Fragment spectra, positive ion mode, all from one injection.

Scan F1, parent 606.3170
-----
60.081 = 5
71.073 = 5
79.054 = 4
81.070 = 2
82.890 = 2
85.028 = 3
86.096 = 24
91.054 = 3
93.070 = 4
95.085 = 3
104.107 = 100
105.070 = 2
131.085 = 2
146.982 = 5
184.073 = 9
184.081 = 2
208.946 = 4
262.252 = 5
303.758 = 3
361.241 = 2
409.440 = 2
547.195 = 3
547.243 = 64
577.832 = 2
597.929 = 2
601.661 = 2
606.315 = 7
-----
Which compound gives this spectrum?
Tentatively the lipid LPC 22:6;O (C30H50NO8P, [M+Na]+). Confidence 0.56. Observed at 9.0 min. CE 40.
Assigned peaks: 606.315 = C30H50NNaO8P+ (precursor); 547.243 = C27H41NaO8P+; 262.252 = C18H32N+; 208.946 = C2H3NaO8P+; 146.982 = C2H5NaO4P+; 104.107 = C5H14NO+; 86.096 = C5H12N+; 60.081 = C3H10N+

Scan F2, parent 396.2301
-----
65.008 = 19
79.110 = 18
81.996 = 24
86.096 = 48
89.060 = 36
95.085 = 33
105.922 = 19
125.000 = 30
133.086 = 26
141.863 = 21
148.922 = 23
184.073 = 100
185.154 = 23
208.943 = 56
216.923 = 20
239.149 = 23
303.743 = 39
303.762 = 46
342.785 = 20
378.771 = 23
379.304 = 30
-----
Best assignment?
By mass alone: 133.086 C6H13O3+, 95.085 C7H11+, 89.060 C4H9O2+, 86.096 C5H12N+. Possible markers: 133.086 (polyethylene glycol unit), 89.060 (polyethylene glycol unit). Observed at 9.0 min. CE 40.

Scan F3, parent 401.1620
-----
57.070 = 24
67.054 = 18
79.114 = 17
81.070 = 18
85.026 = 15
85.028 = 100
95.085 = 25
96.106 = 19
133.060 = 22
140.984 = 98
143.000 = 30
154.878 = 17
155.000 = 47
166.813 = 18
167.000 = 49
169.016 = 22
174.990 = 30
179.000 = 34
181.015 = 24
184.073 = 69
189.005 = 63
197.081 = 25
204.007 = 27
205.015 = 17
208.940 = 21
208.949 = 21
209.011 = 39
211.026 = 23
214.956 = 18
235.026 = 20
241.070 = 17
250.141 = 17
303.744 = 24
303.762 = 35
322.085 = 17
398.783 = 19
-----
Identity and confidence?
By mass alone: 95.085 C7H11+, 85.028 C4H5O2+, 81.070 C6H9+, 67.054 C5H7+, 57.070 C4H9+. Observed at 9.0 min. CE 40.

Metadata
Sample origin: Homo sapiens
Mass spectrometer: Thermo Q Exactive HF-X Orbitrap
Method: reversed phase C18, positive mode
Material: monocytes (cultured cells)
Treatment: beta-glucan
This injection: chromatography: Reversed phase; ACQUITY UPLC BEH C18 (100 x 2.1mm,1.7um); sample source: Cultured cells
Project: Lactate activates trained immunity by fueling the tricarboxylic acid cycle and regulating histone lactylation
